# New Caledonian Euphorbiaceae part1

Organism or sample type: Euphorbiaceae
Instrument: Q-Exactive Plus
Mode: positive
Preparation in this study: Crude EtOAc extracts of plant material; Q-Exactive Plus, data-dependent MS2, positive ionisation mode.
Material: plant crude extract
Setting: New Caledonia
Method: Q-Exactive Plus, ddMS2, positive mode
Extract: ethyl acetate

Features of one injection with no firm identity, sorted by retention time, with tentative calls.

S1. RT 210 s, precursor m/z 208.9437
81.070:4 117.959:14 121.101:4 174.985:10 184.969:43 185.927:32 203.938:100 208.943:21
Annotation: Reads as inorganic or metal-containing ion.

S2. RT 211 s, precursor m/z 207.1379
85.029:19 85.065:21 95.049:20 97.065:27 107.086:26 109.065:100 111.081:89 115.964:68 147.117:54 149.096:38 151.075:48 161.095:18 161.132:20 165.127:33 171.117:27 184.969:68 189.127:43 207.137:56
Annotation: Low-mass fragments fit 161.132 C12H17+, 147.117 C11H15+, 111.081 C7H11O+, 109.065 C7H9O+, 107.086 C8H11+, 97.065 C6H9O+, 95.049 C6H7O+, 85.065 C5H9O+, 85.029 C4H5O2+. No formula scored well. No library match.

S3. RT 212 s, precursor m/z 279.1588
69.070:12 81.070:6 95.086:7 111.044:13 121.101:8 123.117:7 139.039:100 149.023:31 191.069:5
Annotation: Low-mass fragments fit 149.023 C8H5O3+, 139.039 C7H7O3+, 123.117 C9H15+, 111.044 C6H7O2+, 95.086 C7H11+, 81.070 C6H9+, 69.070 C5H9+. No formula scored well. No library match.

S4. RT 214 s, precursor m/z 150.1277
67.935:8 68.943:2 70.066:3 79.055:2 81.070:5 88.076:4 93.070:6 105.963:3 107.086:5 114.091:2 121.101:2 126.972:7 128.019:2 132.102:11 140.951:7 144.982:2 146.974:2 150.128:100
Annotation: Low-mass fragments fit 107.086 C8H11+, 93.070 C7H9+, 81.070 C6H9+, 79.055 C6H7+, 70.066 C4H8N+. No formula scored well. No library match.

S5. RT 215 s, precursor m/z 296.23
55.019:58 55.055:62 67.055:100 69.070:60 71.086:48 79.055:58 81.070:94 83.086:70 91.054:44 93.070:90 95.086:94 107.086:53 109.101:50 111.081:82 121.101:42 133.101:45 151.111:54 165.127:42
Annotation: Tentatively the lipid FA 18:3;O (C18H30O3, [M+H]+). What was isolated is the M+1 isotope of that ion.

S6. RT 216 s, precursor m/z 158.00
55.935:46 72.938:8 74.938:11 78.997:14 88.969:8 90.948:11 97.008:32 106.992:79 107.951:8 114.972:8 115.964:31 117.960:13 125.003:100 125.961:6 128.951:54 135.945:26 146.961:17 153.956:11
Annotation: Reads as inorganic or metal-containing ion.

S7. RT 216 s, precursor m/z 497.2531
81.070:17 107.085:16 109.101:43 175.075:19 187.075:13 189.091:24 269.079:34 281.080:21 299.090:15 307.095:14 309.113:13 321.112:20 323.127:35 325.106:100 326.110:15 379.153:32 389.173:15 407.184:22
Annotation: Low-mass fragments fit 109.101 C8H13+, 107.085 C8H11+, 81.070 C6H9+. No formula scored well. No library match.

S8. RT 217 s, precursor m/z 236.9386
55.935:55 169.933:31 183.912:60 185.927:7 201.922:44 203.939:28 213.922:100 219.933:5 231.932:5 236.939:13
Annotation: Reads as inorganic or metal-containing ion.

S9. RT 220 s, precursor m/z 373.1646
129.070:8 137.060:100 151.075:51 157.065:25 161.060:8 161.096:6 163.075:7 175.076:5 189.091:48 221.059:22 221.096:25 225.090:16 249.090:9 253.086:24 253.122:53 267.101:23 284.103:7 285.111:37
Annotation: Low-mass fragments fit 157.065 C11H9O+, 129.070 C10H9+. No formula scored well. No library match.

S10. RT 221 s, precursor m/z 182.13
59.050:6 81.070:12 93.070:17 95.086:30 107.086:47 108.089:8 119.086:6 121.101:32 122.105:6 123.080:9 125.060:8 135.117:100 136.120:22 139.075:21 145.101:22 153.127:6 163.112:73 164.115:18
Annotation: Low-mass fragments fit 153.127 C10H17O+, 135.117 C10H15+, 125.060 C7H9O2+, 123.080 C8H11O+, 107.086 C8H11+, 95.086 C7H11+, 93.070 C7H9+, 81.070 C6H9+. No formula scored well. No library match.

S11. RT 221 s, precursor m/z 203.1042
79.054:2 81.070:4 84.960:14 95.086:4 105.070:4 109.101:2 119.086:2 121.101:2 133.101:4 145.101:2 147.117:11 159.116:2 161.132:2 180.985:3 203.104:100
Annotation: Low-mass fragments fit 147.117 C11H15+, 133.101 C10H13+, 109.101 C8H13+, 105.070 C8H9+, 95.086 C7H11+, 81.070 C6H9+, 79.054 C6H7+. No formula scored well. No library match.

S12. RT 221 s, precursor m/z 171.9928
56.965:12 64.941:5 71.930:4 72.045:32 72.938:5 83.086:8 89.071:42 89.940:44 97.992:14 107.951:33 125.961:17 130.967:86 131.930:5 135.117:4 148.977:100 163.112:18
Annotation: Reads as inorganic or metal-containing ion.

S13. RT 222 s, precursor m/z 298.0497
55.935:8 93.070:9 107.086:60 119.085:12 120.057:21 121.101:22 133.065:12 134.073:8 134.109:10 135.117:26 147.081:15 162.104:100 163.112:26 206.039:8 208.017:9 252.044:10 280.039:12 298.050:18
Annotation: Low-mass fragments fit 119.085 C9H11+, 107.086 C8H11+, 93.070 C7H9+. No formula scored well. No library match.

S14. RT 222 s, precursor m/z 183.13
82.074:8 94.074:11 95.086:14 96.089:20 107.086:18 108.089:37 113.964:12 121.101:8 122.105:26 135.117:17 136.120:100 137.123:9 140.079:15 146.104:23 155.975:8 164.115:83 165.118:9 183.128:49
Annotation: No formula scored well. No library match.

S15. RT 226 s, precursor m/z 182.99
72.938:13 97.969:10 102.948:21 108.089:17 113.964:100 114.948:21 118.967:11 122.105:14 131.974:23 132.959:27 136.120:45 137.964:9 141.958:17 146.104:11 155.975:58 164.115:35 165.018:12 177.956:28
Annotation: Reads as inorganic or metal-containing ion.
